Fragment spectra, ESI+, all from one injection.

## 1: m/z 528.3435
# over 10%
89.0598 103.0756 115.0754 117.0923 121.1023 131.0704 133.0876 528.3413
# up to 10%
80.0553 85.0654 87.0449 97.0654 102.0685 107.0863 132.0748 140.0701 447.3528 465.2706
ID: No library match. No confident formula. Low-mass fragments fit 131.0704 C6H11O3+, 115.0754 C6H11O2+, 107.0863 C8H11+, 103.0756 C5H11O2+, 97.0654 C6H9O+, 89.0598 C4H9O2+. Elutes at 3.9 min.

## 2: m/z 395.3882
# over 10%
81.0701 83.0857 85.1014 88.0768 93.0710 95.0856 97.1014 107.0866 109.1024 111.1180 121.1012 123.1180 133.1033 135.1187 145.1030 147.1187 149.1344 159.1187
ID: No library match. No confident formula. Low-mass fragments fit 121.1012 C9H13+, 97.1014 C7H13+, 95.0856 C7H11+, 85.1014 C6H13+, 83.0857 C6H11+, 81.0701 C6H9+. Elutes at 6.4 min.

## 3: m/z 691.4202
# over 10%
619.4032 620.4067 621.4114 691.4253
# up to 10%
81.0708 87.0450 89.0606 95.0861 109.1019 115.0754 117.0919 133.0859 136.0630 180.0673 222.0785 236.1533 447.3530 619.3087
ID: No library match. No confident formula. Low-mass fragments fit 133.0859 C6H13O3+, 115.0754 C6H11O2+, 95.0861 C7H11+. Elutes at 4.9 min.

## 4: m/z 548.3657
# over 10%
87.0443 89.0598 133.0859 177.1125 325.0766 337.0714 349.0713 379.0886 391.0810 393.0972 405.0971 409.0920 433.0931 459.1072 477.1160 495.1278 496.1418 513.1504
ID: Ion formula C24H54NO12+; adduct and structure open. This scan alone may not settle the call. Much of the strong signal is not assigned to this ion. Elutes at 2.6 min.

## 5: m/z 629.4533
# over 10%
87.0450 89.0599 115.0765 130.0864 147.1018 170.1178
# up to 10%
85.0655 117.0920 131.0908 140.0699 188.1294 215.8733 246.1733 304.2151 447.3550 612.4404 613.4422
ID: Best ion formula, uncertain: C37H61N2O6+. (p = 0.51). Elutes at 4.2 min.
Fragment ions: 170.1178 C9H16NO2+; 147.1018 C7H15O3+; 140.0699 C7H10NO2+; 130.0864 C6H12NO2+; 87.0450 C4H7O2+; 85.0655 C5H9O+

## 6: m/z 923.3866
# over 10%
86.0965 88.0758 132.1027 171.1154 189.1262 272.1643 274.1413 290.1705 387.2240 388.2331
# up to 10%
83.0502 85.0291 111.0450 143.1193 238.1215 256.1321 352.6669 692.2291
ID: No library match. No confident formula. Low-mass fragments fit 132.1027 C6H14NO2+, 88.0758 C4H10NO+, 86.0965 C5H12N+. Elutes at 1.9 min.

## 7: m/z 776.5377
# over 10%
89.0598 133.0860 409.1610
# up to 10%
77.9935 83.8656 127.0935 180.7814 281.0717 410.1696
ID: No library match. No confident formula. Low-mass fragments fit 133.0860 C6H13O3+, 89.0598 C4H9O2+. Elutes at 4.4 min.

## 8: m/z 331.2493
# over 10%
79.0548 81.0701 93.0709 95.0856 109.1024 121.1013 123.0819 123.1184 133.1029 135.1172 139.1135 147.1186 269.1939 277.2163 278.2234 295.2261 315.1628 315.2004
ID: Likely formula C18H34O5 ([M+H]+, ion C18H35O5+). Elutes at 3.4 min.

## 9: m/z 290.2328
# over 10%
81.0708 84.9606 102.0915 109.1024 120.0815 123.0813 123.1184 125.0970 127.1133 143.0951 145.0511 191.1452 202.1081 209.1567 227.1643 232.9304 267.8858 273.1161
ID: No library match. No confident formula. Low-mass fragments fit 102.0915 C5H12NO+. Elutes at 2.5 min.

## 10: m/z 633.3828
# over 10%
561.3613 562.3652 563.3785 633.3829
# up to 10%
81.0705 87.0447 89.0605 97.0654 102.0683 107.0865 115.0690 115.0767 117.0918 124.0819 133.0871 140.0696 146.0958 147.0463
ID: Best ion formula, uncertain: C30H58NaO12+. (p = 0.51). Elutes at 4.6 min.
Fragment ions: 633.3829 precursor; 117.0918 C6H13O2+; 89.0605 C4H9O2+; 87.0447 C4H7O2+

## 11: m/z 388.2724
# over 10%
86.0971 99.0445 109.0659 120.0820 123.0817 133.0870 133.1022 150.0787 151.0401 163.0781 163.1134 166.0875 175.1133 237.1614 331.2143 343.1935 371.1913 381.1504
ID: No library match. No confident formula. Low-mass fragments fit 99.0445 C5H7O2+, 86.0971 C5H12N+. Elutes at 3.0 min.

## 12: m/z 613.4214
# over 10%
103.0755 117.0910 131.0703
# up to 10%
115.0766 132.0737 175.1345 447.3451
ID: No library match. No confident formula. Low-mass fragments fit 131.0703 C6H11O3+, 117.0910 C6H13O2+, 103.0755 C5H11O2+. Elutes at 4.5 min.

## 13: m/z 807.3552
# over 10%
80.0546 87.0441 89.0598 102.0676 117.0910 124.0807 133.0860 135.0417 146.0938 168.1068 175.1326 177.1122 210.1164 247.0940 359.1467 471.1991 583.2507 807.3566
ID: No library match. No confident formula. Low-mass fragments fit 133.0860 C6H13O3+, 117.0910 C6H13O2+, 89.0598 C4H9O2+, 87.0441 C4H7O2+. Elutes at 5.6 min.

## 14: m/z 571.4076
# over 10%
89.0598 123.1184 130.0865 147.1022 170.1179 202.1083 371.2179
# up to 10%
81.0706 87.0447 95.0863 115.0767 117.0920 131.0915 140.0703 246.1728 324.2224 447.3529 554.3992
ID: Best ion formula, uncertain: C28H59O11+. Another ion of the same compound would help confirm this. Much of the strong signal is not assigned to this ion. Elutes at 3.9 min.

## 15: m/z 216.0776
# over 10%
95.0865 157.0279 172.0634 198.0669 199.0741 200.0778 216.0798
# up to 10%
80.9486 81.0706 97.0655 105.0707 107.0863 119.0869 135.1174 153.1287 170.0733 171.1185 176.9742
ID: Likely formula C11H9N3O2 ([M+H]+, ion C11H10N3O2+). (p = 0.72). Elutes at 3.6 min.
Fragment ions: 199.0741 C11H9N3O+•; 198.0669 C11H8N3O+ loss of H2O; 172.0634 C10H8N2O+•; 105.0707 C8H9+

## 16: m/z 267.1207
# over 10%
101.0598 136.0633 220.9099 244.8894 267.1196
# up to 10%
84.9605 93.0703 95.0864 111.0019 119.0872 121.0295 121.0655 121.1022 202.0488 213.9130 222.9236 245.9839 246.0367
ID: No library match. No confident formula. Low-mass fragments fit 101.0598 C5H9O2+, 93.0703 C7H9+. Elutes at 1.5 min.

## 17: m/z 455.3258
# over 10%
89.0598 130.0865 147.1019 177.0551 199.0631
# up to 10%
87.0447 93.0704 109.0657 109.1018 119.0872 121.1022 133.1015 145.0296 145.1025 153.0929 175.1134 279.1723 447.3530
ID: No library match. No confident formula. Low-mass fragments fit 147.1019 C7H15O3+, 130.0865 C6H12NO2+, 93.0704 C7H9+, 89.0598 C4H9O2+. Elutes at 3.3 min.

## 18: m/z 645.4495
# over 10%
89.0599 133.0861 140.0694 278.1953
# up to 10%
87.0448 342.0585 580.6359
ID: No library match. No confident formula. Low-mass fragments fit 133.0861 C6H13O3+, 89.0599 C4H9O2+, 87.0448 C4H7O2+. Elutes at 3.8 min.

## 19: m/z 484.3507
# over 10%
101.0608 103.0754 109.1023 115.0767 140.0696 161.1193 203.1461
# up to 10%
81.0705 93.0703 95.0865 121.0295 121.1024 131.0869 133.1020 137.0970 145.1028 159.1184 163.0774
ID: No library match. No confident formula. Low-mass fragments fit 103.0754 C5H11O2+, 93.0703 C7H9+, 81.0705 C6H9+. Elutes at 3.7 min.

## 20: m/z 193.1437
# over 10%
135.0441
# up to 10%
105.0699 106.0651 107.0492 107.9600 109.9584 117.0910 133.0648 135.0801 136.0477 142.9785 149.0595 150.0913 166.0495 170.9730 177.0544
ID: Likely formula C9H20O4 ([M+H]+, ion C9H21O4+). Much of the strong signal is not assigned to this ion. Elutes at 1.8 min.

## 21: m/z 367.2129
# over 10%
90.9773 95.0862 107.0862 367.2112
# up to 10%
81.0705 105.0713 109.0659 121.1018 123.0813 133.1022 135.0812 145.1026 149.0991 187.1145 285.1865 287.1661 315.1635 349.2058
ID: Best ion formula, uncertain: C20H31O6+. Elutes at 3.4 min.

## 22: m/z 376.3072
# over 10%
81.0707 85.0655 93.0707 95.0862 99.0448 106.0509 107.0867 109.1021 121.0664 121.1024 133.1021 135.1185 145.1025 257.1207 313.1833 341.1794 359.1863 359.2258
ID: Best ion formula, uncertain: C20H42NO5+. Elutes at 3.4 min.

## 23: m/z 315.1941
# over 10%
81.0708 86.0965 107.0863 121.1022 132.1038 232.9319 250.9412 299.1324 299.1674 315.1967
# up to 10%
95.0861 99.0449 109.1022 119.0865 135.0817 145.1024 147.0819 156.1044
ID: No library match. No confident formula. Low-mass fragments fit 107.0863 C8H11+, 95.0861 C7H11+, 86.0965 C5H12N+. Elutes at 3.5 min.

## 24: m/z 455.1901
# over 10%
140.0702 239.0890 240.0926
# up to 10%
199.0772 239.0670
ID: [2M+Na]+ of C10H16O5, probably Lactone G (AA-DEG), O=C1CCCCC(=O)OCCOCCO1. Another ion of the same compound would help confirm this. (p = 0.79). Elutes at 2.3 min.
Fragment ions: 239.0890 C10H16NaO5+

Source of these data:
Organism: Zea mays with Bacillus subtilis
Mass spectrometer: Q-Exactive
Preparation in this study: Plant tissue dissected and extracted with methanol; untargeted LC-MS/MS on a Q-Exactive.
Treatment: Bacillus subtilis inoculation
Extract: methanol
Material: corn plant tissue
Dataset: Corn-Bacillus Interaction V
